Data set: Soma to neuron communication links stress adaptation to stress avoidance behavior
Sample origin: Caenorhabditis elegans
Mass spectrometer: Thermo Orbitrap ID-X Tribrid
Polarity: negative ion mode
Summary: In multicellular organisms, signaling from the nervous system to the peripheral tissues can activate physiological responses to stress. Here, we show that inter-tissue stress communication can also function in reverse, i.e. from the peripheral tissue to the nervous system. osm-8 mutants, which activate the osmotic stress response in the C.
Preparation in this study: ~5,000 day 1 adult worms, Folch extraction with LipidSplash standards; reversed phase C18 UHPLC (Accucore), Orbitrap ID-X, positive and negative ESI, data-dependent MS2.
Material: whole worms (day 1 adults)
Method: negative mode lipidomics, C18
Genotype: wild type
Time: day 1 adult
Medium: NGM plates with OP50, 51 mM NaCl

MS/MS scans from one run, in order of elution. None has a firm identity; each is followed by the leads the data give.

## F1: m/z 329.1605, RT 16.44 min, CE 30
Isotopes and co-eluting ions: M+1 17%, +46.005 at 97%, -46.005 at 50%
{"peak_list": [[59.014,100,"C2H3O2-"],[329.161,75,"precursor"],[143.071,38,"C7H11O3-"],[87.009,35,"C3H3O3-"],[57.034,31,"C3H5O-"],[220.907,22],[142.140,22]]}
Assignment: Best ion formula, uncertain: C16H25O7-. A better scan would help confirm this.

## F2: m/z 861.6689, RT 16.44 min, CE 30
{"peak_list": [[787.616,100],[283.264,94,"C18H35O2-"],[295.264,83,"C19H35O2-"],[296.268,60],[284.268,54],[267.233,33,"C17H31O2-"],[311.296,28,"C20H39O2-"],[168.043,22,"C4H11NO4P-"],[312.299,19],[268.236,16],[788.623,11],[786.600,7],[224.070,5,"C7H15NO5P-"],[509.347,4],[284.306,3],[297.273,3],[295.307,3],[284.228,3]]}
Assignment: Best ion formula, uncertain: C47H94N2O9P-. A better scan would help confirm this. The spectrum may be mixed.

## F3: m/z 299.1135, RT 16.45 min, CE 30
{"peak_list": [[59.014,100,"C2H3O2-"],[217.005,67],[87.009,50,"C3H3O3-"],[66.000,26],[113.061,25,"C6H9O2-"],[96.878,25]]}
Assignment: Composition C14H19O7-; not identified further. A better scan would help confirm this. The spectrum may be mixed.

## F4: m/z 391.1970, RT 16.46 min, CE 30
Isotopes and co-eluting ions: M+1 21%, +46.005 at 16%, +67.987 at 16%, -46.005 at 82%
{"peak_list": [[59.014,100,"C2H3O2-"],[87.009,20,"C3H3O3-"],[61.989,19],[86.981,15]]}
Assignment: Best ion formula, uncertain: C18H31O9-.

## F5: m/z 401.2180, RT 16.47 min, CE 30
{"peak_list": [[59.014,100,"C2H3O2-"],[139.077,20,"C8H11O2-"],[59.925,19],[192.816,16]]}
Assignment: Best ion formula, uncertain: C20H33O8-. The spectrum may be mixed.

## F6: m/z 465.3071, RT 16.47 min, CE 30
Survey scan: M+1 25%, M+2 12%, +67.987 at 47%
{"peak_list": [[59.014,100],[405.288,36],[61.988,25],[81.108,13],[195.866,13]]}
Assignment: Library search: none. Candidate ion formulas, none certain: C24H41N4O5- (score 0.08, explains 75%).

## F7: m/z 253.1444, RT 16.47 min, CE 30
{"peak_list": [[209.155,100,"C13H21O2-"],[150.858,17],[125.897,17],[56.035,16]]}
Assignment: Likely formula C14H22O4 ([M-H]-, ion C14H21O4-). The spectrum may be mixed.
Structure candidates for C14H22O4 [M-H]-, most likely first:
- 26% C=C1C(=O)OC(CCCCCCCC)C1C(=O)O
- 74% something else

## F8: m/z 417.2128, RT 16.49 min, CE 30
{"peak_list": [[59.014,100,"C2H3O2-"],[97.066,12,"C6H9O-"],[270.878,11],[379.355,11],[68.018,9]]}
Assignment: Best ion formula, uncertain: C20H33O9-. The spectrum may be mixed.

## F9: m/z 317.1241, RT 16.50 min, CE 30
{"peak_list": [[59.014,100,"C2H3O2-"],[99.046,47,"C5H7O2-"],[57.035,33,"C3H5O-"],[87.008,33,"C3H3O3-"],[143.072,24,"C7H11O3-"],[58.015,18]]}
Assignment: Best ion formula, uncertain: C14H21O8-. The spectrum may be mixed.

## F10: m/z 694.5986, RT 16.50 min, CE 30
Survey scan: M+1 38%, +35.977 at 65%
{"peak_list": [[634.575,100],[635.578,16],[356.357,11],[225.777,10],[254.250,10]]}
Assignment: Composition C42H80NO6-; not identified further.

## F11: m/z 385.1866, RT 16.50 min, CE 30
{"peak_list": [[59.014,100,"C2H3O2-"],[113.060,40,"C6H9O2-"],[70.965,31],[293.992,30],[305.803,29]]}
Assignment: Best ion formula, uncertain: C19H29O8-. The spectrum may be mixed.

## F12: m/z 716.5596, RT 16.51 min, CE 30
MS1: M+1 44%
{"peak_list": [[267.233,100,"C17H31O2-"],[716.561,15,"precursor"],[466.331,9,"C23H49NO6P-"],[268.236,6],[448.320,4],[281.249,2]]}
Assignment: Likely formula C40H80NO7P ([M-H]-, ion C40H79NO7P-). Likely class: Glycerophospholipids.

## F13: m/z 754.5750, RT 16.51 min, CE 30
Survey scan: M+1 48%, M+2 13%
{"peak_list": [[282.252,100],[281.249,95,"C18H33O2-"],[283.256,41],[492.338,9],[491.336,8],[473.324,5],[295.264,5,"C19H35O2-"],[140.012,5,"C2H7NO4P-"],[297.272,4],[490.333,4],[145.051,4],[474.324,4],[296.268,4],[279.236,3],[196.039,3],[310.285,3],[100.934,2],[267.273,2]]}
Assignment: Best ion formula, uncertain: C43H81NO7P-. Likely class: Glycerophospholipids.

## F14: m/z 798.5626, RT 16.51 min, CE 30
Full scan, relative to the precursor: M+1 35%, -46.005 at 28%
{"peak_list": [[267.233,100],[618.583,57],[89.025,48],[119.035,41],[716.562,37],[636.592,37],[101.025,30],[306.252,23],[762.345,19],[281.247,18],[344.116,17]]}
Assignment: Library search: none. No formula scored well.

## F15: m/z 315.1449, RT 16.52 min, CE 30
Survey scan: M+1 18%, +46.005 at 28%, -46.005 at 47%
{"peak_list": [[59.014,100,"C2H3O2-"],[315.145,32,"precursor"],[87.009,19,"C3H3O3-"],[166.846,18],[193.131,17],[111.118,15,"C8H15-"]]}
Assignment: Best ion formula, uncertain: C15H23O7-. A better scan would help confirm this.

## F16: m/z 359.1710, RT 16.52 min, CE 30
{"peak_list": [[59.014,100,"C2H3O2-"],[87.009,17,"C3H3O3-"],[129.909,16],[109.915,16],[74.049,15],[126.166,15]]}
Assignment: Best ion formula, uncertain: C17H27O8-. The spectrum may be mixed.

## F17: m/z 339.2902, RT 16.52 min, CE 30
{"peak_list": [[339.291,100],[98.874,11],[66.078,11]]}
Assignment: Best ion formula, uncertain: C21H39O3-. A better scan would help confirm this. The spectrum may be mixed.

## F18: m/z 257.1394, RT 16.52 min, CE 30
{"peak_list": [[257.140,100,"precursor"],[87.009,31,"C3H3O3-"],[61.891,29],[153.092,29,"C9H13O2-"]]}
Assignment: Best ion formula, uncertain: C13H21O5-. The spectrum may be mixed.

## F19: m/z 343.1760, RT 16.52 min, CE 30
{"peak_list": [[59.014,100,"C2H3O2-"],[74.052,28]]}
Assignment: Composition C17H27O7-; not identified further. A better scan would help confirm this. The spectrum may be mixed.

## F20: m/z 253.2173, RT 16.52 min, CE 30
{"peak_list": [[253.217,100,"precursor"],[209.155,45,"C13H21O2-"],[101.012,12],[88.916,10]]}
Assignment: Likely formula C16H30O2 ([M-H]-, ion C16H29O2-). The spectrum may be mixed.

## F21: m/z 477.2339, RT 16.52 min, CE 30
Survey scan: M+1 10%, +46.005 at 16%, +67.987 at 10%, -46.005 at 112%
{"peak_list": [[59.014,100,"C2H3O2-"],[97.066,40,"C6H9O-"],[99.045,26,"C5H7O2-"],[337.731,23]]}
Assignment: Best ion formula, uncertain: C22H37O11-.

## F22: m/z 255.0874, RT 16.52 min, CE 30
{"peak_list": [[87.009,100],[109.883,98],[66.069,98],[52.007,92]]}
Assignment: Best ion formula, uncertain: C12H15O6-. The spectrum may be mixed.

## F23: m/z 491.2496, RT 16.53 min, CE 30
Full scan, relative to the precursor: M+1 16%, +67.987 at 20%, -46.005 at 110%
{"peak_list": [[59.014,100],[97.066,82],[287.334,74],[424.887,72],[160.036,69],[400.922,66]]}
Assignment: Best ion formula, uncertain: C23H39O11-. This ion alone may not settle the call. Much of the strong signal is not assigned to this ion.

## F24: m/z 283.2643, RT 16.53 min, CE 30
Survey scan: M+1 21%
{"peak_list": [[283.264,100,"precursor"],[83.050,1,"C5H7O-"],[59.014,1,"C2H3O2-"]]}
Assignment: Composition C18H35O2-; not identified further. A better scan would help confirm this.

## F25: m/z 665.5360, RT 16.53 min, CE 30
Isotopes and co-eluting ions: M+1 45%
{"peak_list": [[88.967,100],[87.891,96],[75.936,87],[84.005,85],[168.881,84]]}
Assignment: Reads as inorganic or metal-containing ion.
